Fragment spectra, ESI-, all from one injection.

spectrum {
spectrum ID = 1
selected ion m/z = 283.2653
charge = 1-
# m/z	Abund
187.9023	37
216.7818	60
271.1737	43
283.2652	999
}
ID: The ion is C18H35O2-. Retention 1089 s. CE 25.

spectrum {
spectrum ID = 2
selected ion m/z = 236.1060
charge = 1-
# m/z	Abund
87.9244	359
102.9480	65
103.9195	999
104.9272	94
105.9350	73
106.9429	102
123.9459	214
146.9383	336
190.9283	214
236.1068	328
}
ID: Likely inorganic or metal-containing ion. The spectrum may be mixed. Retention 1090 s. CE 25.

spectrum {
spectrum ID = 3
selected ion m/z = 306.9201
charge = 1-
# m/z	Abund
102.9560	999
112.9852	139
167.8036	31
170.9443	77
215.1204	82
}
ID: Likely inorganic or metal-containing ion. A better scan would help confirm this. Retention 1090 s. CE 25.

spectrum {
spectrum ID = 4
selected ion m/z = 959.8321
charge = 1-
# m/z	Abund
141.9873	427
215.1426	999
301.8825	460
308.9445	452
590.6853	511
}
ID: Tentative composition C60H111O8-. Much of the strong signal is not assigned to this ion. Retention 1090 s. CE 25.

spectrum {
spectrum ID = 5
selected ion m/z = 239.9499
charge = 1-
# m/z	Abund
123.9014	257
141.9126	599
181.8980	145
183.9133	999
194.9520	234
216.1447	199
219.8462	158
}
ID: Likely inorganic or metal-containing ion. Retention 1091 s. CE 25.

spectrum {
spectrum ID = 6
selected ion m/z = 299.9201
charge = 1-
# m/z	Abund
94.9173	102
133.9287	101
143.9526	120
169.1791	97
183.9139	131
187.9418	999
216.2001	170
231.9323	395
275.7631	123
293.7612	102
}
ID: Likely inorganic or metal-containing ion. A better scan would help confirm this. Retention 1091 s. CE 25.

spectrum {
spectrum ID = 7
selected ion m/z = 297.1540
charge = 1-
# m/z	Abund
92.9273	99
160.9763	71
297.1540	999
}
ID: Likely inorganic or metal-containing ion. A better scan would help confirm this. Retention 1091 s. CE 25.

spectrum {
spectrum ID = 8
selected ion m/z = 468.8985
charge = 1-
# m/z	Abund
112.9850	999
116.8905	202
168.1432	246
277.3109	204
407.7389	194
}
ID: Likely inorganic or metal-containing ion. Retention 1091 s. CE 25.

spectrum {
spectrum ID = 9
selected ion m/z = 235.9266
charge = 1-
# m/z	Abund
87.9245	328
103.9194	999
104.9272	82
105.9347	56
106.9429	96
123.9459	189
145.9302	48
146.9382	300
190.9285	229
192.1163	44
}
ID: Likely inorganic or metal-containing ion. Retention 1091 s. CE 25.

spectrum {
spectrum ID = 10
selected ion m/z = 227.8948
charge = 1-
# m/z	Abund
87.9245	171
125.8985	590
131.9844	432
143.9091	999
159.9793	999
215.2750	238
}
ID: Likely inorganic or metal-containing ion. Retention 1092 s. CE 25.

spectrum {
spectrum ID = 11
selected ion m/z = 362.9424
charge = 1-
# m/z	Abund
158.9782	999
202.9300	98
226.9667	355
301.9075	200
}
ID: Likely inorganic or metal-containing ion. Retention 1092 s. CE 25.

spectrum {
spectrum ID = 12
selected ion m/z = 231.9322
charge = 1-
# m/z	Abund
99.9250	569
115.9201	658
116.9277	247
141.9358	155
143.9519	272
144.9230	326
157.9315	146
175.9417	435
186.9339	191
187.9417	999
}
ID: Likely inorganic or metal-containing ion. Retention 1092 s. CE 25.

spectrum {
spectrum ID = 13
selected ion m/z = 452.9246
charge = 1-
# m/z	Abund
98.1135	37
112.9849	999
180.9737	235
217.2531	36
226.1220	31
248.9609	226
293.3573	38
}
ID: Likely inorganic or metal-containing ion. Retention 1093 s. CE 25.

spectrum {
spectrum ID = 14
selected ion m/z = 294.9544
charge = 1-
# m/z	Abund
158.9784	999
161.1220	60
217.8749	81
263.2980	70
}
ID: Likely inorganic or metal-containing ion. Retention 1093 s. CE 25.

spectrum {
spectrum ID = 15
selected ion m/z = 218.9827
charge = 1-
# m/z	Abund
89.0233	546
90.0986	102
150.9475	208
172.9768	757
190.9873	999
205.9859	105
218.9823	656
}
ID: Likely inorganic or metal-containing ion. Retention 1093 s. CE 25.

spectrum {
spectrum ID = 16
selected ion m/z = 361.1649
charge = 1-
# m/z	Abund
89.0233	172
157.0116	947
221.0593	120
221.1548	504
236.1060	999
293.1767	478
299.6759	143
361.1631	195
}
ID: C18H26NaO6-; most likely C17H26O4 as [M-H+HCOONa]-. No structure assigned. Another ion of the same compound would help confirm this. Retention 1093 s. CE 25.
Assigned peaks: m/z 361.1631 C18H26NaO6- precursor | m/z 293.1767 C17H25O4- (CHNaO2 lost) | m/z 236.1060 C13H16O4-• | m/z 221.1548 C14H21O2- | m/z 157.0116 C4H6NaO5-

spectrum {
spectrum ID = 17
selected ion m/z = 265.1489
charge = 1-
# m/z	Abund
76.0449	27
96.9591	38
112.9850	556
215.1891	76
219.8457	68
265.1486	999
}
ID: Tentative composition C12H25O4S-. Retention 1094 s. CE 25.

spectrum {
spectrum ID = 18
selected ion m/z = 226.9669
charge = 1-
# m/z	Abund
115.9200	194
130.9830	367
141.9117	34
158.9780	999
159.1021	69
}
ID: Likely inorganic or metal-containing ion. Retention 1094 s. CE 25.

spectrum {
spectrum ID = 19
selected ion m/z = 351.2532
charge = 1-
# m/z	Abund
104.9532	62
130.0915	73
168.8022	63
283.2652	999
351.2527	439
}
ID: Tentative composition C19H36NaO4-. Another ion of the same compound would help confirm this. Retention 1094 s. CE 25.
Assigned peaks: m/z 351.2527 C19H36NaO4- precursor | m/z 283.2652 C18H35O2- (CHNaO2 lost)

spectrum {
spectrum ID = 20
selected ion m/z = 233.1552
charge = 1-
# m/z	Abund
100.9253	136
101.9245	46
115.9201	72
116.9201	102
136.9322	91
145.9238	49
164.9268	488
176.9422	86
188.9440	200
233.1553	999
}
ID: Likely inorganic or metal-containing ion. The spectrum may be mixed. Retention 1094 s. CE 25.

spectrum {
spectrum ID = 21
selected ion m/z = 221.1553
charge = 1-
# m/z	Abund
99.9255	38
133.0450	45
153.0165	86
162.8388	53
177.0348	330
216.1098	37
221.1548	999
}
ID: The ion is C14H21O2-. Possibly formed in the source. The spectrum may be mixed. Retention 1094 s. CE 25.

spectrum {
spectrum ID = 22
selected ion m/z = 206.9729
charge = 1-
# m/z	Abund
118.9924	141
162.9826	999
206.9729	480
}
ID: Likely inorganic or metal-containing ion. Retention 1095 s. CE 25.

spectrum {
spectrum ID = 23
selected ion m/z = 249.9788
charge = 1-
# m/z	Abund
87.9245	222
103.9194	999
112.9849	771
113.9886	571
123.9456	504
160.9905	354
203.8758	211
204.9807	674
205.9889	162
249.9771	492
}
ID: Likely inorganic or metal-containing ion. Retention 1095 s. CE 25.

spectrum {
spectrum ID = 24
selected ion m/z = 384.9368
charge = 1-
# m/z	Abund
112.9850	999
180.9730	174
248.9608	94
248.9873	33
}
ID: Likely salt cluster ion: C6O6F9Na2-. Retention 1095 s. CE 25.

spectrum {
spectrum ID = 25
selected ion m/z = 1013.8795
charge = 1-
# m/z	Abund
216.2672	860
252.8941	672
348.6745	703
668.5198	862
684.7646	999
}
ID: Tentative composition C64H117O8-. A better scan would help confirm this. Much of the strong signal is not assigned to this ion. Retention 1095 s. CE 25.

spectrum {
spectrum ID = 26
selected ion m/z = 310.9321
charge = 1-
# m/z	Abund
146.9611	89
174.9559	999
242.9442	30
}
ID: Likely inorganic or metal-containing ion. The spectrum may be mixed. Retention 1096 s. CE 25.

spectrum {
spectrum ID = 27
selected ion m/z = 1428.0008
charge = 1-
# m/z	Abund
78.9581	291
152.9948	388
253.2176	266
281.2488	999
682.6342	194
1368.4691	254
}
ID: C79H145O17P2-; most likely C79H146O17P2 as [M-H]-. No structure assigned. A better scan would help confirm this. Retention 1096 s. CE 25.
Assigned peaks: m/z 281.2488 C18H33O2- | m/z 253.2176 C16H29O2-

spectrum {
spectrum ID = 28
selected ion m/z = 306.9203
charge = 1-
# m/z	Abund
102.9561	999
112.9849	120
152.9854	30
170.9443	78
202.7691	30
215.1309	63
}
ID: Likely inorganic or metal-containing ion. Retention 1097 s. CE 25.

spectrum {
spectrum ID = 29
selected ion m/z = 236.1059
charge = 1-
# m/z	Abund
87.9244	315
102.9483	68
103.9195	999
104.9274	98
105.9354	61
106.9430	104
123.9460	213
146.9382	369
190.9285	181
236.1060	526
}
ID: Likely inorganic or metal-containing ion. The spectrum may be mixed. Retention 1097 s. CE 25.

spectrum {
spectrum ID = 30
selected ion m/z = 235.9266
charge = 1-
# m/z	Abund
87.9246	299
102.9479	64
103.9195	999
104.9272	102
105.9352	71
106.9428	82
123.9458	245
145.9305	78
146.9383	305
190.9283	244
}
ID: Likely inorganic or metal-containing ion. Retention 1098 s. CE 25.

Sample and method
Sample origin: Homo sapiens
Mass spectrometer: ABI Sciex 6600 TripleTOF
Genotype: circLARP2 knockout
Strain: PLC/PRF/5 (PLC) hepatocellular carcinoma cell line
Material: Cultured cells
Sample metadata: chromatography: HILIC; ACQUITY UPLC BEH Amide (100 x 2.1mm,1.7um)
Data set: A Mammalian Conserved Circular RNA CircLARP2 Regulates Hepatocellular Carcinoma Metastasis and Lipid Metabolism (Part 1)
